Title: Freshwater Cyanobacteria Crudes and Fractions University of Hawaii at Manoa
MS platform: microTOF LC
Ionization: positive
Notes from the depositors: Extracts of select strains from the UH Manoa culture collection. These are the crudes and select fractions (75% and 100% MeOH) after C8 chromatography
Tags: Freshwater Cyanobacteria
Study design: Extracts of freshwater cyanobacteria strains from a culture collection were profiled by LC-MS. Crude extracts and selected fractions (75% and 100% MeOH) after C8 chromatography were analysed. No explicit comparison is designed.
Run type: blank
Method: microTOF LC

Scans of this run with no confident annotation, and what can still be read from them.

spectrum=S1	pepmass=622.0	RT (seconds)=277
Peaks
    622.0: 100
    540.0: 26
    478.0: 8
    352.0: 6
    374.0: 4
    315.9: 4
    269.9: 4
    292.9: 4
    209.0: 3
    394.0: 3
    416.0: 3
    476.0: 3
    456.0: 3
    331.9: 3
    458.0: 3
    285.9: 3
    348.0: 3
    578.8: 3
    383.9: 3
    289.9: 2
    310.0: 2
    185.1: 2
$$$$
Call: Reads as inorganic or metal-containing ion. Confidence 0.65.

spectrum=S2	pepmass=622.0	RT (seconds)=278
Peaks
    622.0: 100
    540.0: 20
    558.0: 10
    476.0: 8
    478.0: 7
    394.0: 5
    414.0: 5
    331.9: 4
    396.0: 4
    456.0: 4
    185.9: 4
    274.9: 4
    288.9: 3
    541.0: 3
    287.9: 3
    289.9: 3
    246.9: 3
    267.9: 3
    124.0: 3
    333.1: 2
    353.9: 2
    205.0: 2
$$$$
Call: Reads as inorganic or metal-containing ion. Confidence 0.65.

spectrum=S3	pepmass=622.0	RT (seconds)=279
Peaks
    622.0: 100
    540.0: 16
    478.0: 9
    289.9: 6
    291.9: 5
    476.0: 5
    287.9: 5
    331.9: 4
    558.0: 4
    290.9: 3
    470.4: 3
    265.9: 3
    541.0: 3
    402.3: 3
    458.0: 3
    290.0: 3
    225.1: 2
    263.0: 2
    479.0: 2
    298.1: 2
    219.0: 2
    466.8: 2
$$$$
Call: Reads as inorganic or metal-containing ion. Confidence 0.65.

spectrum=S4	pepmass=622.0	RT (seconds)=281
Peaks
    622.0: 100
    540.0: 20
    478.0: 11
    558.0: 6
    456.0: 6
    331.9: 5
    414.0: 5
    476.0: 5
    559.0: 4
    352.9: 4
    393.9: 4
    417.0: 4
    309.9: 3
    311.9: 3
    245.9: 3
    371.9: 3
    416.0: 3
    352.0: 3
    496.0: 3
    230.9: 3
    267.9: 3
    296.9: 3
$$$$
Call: Reads as inorganic or metal-containing ion. Confidence 0.65.

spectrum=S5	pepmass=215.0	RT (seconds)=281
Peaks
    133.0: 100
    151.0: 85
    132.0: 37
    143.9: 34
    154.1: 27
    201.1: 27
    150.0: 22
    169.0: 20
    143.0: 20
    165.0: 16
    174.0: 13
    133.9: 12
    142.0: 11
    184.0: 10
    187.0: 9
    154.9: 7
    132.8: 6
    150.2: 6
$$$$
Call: Reads as inorganic or metal-containing ion. Confidence 0.65.

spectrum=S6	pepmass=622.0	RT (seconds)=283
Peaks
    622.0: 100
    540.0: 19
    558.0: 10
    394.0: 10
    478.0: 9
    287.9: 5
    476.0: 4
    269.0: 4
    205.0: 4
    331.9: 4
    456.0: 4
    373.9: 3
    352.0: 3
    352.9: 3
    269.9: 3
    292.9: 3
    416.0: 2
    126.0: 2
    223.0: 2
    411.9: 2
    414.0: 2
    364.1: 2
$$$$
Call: Reads as inorganic or metal-containing ion. Confidence 0.65.

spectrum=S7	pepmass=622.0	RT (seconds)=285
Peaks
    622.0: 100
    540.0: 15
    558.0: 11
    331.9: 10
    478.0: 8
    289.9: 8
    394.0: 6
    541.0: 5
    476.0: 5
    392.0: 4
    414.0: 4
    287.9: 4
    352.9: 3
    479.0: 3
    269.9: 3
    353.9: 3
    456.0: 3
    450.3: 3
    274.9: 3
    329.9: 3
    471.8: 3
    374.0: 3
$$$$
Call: Reads as inorganic or metal-containing ion. Confidence 0.65.

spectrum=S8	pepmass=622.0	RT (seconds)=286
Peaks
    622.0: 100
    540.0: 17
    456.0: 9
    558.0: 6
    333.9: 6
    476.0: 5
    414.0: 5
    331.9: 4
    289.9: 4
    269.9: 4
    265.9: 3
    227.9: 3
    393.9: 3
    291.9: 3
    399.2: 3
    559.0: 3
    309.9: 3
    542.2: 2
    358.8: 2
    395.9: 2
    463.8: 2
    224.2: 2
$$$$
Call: Reads as inorganic or metal-containing ion. Confidence 0.65.

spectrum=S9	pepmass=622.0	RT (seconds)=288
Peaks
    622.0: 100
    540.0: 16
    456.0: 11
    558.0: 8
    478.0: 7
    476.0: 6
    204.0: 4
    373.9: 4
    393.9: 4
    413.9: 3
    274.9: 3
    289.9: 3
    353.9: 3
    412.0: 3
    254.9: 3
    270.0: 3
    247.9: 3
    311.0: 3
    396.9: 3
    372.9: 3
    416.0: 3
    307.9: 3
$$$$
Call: Reads as inorganic or metal-containing ion. Confidence 0.65.

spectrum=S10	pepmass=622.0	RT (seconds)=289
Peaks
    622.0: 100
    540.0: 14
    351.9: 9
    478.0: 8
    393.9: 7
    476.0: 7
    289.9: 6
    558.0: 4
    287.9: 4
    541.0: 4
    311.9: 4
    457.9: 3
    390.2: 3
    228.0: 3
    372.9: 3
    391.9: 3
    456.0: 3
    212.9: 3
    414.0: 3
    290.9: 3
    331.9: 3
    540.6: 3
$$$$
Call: Reads as inorganic or metal-containing ion. Confidence 0.65.

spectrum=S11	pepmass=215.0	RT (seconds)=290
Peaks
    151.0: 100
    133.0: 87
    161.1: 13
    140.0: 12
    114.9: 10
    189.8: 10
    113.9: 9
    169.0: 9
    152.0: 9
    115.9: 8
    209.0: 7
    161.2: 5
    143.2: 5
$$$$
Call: Reads as inorganic or metal-containing ion. Confidence 0.65.

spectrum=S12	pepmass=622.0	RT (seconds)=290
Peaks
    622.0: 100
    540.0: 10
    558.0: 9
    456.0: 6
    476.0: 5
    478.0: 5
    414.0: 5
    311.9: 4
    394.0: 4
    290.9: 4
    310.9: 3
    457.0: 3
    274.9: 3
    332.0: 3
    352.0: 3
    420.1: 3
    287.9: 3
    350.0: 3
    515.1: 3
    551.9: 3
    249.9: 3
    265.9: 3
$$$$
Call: Reads as inorganic or metal-containing ion. Confidence 0.65.

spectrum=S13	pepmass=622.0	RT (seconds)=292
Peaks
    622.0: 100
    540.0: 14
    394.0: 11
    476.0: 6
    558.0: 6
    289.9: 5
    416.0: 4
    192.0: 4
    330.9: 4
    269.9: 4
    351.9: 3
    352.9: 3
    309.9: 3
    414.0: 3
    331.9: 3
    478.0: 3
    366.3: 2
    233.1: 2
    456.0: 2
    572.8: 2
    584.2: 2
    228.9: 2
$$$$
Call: Reads as inorganic or metal-containing ion. Confidence 0.65.

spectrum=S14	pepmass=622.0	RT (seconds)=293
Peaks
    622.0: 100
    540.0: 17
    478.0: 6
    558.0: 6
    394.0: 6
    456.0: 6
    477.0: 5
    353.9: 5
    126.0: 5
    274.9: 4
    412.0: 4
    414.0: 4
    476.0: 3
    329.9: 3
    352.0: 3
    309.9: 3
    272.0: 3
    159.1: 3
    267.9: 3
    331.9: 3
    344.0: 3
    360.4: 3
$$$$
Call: Reads as inorganic or metal-containing ion. Confidence 0.65.

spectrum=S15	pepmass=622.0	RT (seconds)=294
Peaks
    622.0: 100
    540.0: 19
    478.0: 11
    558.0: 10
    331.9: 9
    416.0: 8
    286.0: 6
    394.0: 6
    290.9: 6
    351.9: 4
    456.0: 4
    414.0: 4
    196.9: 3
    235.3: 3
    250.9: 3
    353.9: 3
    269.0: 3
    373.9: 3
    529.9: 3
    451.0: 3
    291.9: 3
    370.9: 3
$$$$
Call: Reads as inorganic or metal-containing ion. Confidence 0.65.

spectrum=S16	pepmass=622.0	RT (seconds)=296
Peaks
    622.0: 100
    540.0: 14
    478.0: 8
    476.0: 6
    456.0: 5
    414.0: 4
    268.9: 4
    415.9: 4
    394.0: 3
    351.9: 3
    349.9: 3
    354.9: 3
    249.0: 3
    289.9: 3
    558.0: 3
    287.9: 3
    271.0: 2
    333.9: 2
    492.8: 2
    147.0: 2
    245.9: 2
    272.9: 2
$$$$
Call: Reads as inorganic or metal-containing ion. Confidence 0.65.

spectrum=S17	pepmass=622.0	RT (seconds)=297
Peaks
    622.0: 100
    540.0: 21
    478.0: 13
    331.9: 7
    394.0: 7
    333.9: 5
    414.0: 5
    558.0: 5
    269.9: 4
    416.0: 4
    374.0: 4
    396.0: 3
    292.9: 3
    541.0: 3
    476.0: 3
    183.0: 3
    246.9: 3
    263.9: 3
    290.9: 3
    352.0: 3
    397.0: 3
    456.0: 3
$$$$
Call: Reads as inorganic or metal-containing ion. Confidence 0.65.

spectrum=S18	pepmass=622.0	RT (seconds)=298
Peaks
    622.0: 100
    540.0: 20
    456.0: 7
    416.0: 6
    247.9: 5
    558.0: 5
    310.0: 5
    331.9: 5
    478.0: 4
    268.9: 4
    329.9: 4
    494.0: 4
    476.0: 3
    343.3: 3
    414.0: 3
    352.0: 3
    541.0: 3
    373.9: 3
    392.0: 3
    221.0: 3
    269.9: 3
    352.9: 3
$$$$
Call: Reads as inorganic or metal-containing ion. Confidence 0.65.

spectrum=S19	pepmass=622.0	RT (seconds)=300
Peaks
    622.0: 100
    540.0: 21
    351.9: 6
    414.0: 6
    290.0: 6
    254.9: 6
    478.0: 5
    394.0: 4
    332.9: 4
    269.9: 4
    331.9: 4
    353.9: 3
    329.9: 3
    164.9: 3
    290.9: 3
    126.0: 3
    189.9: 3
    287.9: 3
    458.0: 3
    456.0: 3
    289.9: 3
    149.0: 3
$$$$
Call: Reads as inorganic or metal-containing ion. Confidence 0.65.

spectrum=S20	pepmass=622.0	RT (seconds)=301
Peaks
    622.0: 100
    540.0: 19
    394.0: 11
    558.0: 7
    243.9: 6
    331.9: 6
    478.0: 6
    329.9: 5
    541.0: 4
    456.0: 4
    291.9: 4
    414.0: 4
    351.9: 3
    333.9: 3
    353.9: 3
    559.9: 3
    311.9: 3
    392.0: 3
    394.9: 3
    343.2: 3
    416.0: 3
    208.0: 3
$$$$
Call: Reads as inorganic or metal-containing ion. Confidence 0.65.

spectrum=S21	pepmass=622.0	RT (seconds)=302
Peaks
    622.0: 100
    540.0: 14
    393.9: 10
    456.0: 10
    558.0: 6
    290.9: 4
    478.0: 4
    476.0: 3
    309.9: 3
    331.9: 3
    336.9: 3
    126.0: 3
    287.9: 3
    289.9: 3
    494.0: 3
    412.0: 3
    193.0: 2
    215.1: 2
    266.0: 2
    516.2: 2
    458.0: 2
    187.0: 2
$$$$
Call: Reads as inorganic or metal-containing ion. Confidence 0.65.

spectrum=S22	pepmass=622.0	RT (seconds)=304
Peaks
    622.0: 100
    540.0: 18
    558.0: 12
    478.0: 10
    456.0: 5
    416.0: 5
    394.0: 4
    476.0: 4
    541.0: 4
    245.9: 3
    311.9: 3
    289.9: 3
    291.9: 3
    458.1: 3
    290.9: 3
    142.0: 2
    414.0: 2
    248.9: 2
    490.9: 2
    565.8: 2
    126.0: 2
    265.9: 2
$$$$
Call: Reads as inorganic or metal-containing ion. Confidence 0.65.
